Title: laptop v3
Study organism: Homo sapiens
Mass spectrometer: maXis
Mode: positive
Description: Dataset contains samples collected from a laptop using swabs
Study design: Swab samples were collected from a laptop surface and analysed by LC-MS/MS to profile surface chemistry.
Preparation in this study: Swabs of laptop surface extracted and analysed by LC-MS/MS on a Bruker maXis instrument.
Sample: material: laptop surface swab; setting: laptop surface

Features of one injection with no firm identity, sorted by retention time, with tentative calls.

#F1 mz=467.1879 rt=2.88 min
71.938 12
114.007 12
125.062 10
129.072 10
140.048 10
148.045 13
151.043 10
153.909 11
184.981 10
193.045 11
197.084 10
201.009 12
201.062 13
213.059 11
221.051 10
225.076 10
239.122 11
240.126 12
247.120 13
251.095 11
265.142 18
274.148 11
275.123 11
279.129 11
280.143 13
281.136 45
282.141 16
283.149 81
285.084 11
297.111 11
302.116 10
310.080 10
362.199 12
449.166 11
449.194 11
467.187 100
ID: Ion formula probably C21H32NaO10+. Another ion of the same compound would help confirm this.

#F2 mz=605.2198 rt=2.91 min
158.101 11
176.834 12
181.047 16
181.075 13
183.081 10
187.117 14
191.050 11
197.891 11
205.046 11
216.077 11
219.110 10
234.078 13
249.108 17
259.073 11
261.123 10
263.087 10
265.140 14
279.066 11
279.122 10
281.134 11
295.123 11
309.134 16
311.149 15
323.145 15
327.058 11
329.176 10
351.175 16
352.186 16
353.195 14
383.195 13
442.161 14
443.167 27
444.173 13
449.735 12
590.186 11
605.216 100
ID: Tentatively 5,5'-Dimethoxylariciresinol 4-O-glucoside, COc1cc(CC2COC(c3cc(OC)c(OC4OC(CO)C(O)C(O)C4O)c(OC)c3)C2CO)cc(OC)c1O or a related isomer (C28H38O13, [M+Na]+). Estimated probability 0.52.
Candidates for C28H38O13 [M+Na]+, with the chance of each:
  Lyoniresinol 9'-glucoside, COc1cc(C2c3c(cc(OC)c(O)c3OC)CC(CO)C2COC2OC(CO)C(O)C(O)C2O)cc(OC)c1O 0.30
  5,5'-Dimethoxylariciresinol 4-O-glucoside, COc1cc(CC2COC(c3cc(OC)c(OC4OC(CO)C(O)C(O)C4O)c(OC)c3)C2CO)cc(OC)c1O 0.20
  Tortoside B (Manglieside E), COc1cc(C2OCC(Cc3cc(OC)c(OC4OC(CO)C(O)C(O)C4O)c(OC)c3)C2CO)cc(OC)c1O 0.10
  Lyoniresinol 9-glucoside, COc1cc(C2c3c(cc(OC)c(O)c3OC)CC(COC3OC(CO)C(O)C(O)C3O)C2CO)cc(OC)c1O 0.05
  COc1cc(C2c3cc(OC)c(OC4OC(CO)C(O)C(O)C4O)c(OC)c3CC(CO)C2CO)cc(OC)c1O 0.04
  not listed 0.31
Peaks:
  181.047 C7H10NaO4+
  183.081 C13H11O+
  205.046 C9H10NaO4+
  249.108 C12H18NaO4+
  259.073 C16H12NaO2+
  263.087 C21H11+
  265.140 C13H22NaO4+
  279.066 C17H11O4+
  279.122 C15H19O5+
  281.134 C13H22NaO5+
  309.134 C16H21O6+
  311.149 C16H23O6+
  329.176 C20H25O4+
  351.175 C26H23O+
  442.161 C22H27NaO8+•
  443.167 C22H28NaO8+
  605.216 C28H38NaO13+ precursor

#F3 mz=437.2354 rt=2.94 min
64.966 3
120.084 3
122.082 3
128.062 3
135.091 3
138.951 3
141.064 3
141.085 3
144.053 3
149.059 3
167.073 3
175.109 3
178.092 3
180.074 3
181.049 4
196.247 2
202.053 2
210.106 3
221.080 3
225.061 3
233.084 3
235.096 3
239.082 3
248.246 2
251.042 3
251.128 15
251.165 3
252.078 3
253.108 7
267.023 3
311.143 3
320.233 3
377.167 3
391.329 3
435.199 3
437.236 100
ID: Small ions: 135.091 C8H11N2+, 122.082 C4H12NO3+.

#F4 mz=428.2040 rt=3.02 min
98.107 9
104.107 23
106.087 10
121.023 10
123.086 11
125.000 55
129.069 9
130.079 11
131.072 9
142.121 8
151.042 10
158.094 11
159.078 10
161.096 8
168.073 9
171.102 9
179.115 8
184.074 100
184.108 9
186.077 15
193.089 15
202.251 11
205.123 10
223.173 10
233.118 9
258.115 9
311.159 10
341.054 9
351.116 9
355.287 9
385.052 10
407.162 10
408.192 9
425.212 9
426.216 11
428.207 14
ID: Small ions: 129.069 C10H9+, 106.087 C4H12NO2+, 104.107 C5H14NO+. Possible markers: 104.107 (choline).

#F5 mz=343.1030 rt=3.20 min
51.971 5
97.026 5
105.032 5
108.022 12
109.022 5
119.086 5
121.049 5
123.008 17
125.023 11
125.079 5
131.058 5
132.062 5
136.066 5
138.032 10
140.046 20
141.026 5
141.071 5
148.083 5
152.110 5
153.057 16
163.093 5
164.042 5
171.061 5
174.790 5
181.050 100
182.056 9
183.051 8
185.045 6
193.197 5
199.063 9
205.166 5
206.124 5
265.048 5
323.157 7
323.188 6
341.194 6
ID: Ion formula probably C15H19O9+. Estimated probability 0.83.
Peaks:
  119.086 C9H11+
  121.049 C4H9O4+
  125.023 C6H5O3+
  140.046 C7H8O3+•
  141.071 C11H9+
  181.050 C9H9O4+
  183.051 C5H11O7+
  185.045 C8H9O5+

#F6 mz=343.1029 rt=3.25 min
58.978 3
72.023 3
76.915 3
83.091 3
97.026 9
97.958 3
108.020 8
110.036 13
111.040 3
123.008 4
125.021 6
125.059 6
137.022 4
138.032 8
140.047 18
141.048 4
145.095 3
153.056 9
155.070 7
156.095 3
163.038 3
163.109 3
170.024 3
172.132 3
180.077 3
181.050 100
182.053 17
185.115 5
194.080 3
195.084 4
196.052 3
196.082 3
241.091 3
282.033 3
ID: C15H19O9+; most likely C15H18O9 as [M+H]+. No structure assigned. Estimated probability 0.82.
Peaks:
  110.036 C6H6O2+•
  125.059 C7H9O2+
  140.047 C7H8O3+•
  155.070 C8H11O3+
  181.050 C9H9O4+

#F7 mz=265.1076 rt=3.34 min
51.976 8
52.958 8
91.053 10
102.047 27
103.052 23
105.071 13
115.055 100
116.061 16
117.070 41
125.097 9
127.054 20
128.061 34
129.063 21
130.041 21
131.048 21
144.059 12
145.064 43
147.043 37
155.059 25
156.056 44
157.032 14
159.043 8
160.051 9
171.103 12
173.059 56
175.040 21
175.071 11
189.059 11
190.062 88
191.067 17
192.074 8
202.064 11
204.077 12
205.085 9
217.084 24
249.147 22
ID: C14H17O5+; most likely C14H16O5 as [M+H]+. No structure assigned. Estimated probability 0.76.
Candidates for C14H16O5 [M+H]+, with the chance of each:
  COC(=O)C=CC=Cc1cc(OC)c(O)c(OC)c1 0.10
  not listed 0.90
Peaks:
  102.047 C8H6+•
  115.055 C9H7+
  116.061 C9H8+•
  117.070 C9H9+
  125.097 C8H13O+
  127.054 C10H7+
  128.061 C10H8+•
  130.041 C9H6O+•
  131.048 C9H7O+
  145.064 C10H9O+
  147.043 C9H7O2+
  156.056 C11H8O+•
  173.059 C11H9O2+ (C3H8O3 lost)
  190.062 C11H10O3+•
  204.077 C12H12O3+•
  205.085 C12H13O3+ (C2H4O2 lost)

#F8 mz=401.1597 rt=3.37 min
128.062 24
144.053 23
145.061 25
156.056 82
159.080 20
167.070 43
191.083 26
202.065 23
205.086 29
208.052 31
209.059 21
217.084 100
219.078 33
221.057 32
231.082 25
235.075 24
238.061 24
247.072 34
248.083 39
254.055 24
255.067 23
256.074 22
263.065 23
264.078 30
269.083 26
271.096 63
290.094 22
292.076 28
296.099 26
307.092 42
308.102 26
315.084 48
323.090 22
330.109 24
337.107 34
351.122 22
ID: Ion formula C22H25O7+; adduct and structure open.

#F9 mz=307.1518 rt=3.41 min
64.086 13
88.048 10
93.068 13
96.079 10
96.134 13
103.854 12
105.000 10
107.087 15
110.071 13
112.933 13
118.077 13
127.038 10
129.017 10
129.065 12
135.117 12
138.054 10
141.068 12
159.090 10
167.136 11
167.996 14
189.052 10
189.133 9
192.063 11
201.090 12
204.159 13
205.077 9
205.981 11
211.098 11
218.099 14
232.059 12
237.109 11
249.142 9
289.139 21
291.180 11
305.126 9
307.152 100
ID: Ion formula probably C15H24NaO5+.

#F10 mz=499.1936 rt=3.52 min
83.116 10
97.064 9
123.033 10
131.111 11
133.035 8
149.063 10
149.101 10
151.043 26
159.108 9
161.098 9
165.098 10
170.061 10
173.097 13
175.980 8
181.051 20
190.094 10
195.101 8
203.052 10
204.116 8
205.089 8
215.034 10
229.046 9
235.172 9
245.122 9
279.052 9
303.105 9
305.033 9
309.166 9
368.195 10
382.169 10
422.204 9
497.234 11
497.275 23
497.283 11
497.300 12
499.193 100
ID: Ion formula C25H32NaO9+; adduct and structure open. Another ion of the same compound would help confirm this.

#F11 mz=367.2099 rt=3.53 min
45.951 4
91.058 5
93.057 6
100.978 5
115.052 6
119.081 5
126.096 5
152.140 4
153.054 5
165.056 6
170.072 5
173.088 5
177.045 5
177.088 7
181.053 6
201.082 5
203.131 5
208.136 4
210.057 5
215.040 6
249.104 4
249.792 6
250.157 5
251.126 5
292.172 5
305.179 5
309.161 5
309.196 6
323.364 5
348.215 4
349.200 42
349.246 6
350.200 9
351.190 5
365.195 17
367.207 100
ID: Ion formula probably C18H32NaO6+. This scan alone may not settle the call.

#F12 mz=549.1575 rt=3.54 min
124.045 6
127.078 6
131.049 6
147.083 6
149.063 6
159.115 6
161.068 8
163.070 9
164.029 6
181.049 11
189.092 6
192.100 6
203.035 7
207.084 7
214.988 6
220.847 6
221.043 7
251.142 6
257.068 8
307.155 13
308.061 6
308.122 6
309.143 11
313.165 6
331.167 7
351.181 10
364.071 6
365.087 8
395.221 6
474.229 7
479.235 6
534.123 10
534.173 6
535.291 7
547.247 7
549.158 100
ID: Ion formula probably C24H30NaO13+.

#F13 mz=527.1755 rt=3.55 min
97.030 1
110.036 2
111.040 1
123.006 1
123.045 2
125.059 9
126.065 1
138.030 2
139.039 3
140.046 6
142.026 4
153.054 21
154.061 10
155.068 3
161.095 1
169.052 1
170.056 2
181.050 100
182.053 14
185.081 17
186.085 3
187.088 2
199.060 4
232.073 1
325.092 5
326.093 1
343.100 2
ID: Tentatively COc1cc(C(=O)OCC2OC(Oc3cc(OC)c(OC)c(OC)c3)C(O)C(O)C2O)cc(OC)c1O or a related isomer (C24H30O13, [M+H]+). Estimated probability 0.53.
Candidates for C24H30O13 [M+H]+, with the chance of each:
  COc1cc(C(=O)OCC2OC(Oc3cc(OC)c(OC)c(OC)c3)C(O)C(O)C2O)cc(OC)c1O 0.12
  COc1cc(OC)c(OC2OC(COC(=O)c3cc(OC)c(O)c(OC)c3)C(O)C(O)C2O)c(OC)c1 (in silico) 0.04
  not listed 0.84
Peaks:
  125.059 C7H9O2+
  153.054 C8H9O3+
  181.050 C9H9O4+
  185.081 C9H13O4+
  199.060 C9H11O5+
  325.092 C15H17O8+

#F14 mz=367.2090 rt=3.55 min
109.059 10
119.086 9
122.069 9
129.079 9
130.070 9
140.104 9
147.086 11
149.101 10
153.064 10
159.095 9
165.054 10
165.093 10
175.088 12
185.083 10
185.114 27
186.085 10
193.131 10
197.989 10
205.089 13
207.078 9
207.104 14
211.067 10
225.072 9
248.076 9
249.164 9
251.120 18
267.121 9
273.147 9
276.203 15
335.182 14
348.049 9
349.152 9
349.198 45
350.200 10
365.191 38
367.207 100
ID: Ion formula probably C18H32NaO6+. This scan alone may not settle the call.

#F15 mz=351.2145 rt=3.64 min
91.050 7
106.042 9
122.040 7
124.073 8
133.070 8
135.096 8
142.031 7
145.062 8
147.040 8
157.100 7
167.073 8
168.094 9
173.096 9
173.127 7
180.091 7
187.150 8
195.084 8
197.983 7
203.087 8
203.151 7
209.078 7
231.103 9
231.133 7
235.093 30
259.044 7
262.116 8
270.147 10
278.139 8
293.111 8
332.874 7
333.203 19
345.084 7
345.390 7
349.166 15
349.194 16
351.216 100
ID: Ion formula probably C18H32NaO5+. The call may need more than this one scan.

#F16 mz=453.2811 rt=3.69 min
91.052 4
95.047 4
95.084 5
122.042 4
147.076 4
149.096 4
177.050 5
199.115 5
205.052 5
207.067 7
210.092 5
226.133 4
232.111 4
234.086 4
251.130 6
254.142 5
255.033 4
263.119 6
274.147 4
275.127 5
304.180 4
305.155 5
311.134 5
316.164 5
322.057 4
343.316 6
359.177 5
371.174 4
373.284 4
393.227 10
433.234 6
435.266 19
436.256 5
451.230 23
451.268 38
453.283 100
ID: Neutral losses: NH3 to 436.256. Small ions: 149.096 C10H13O+, 147.076 C5H11N2O3+.
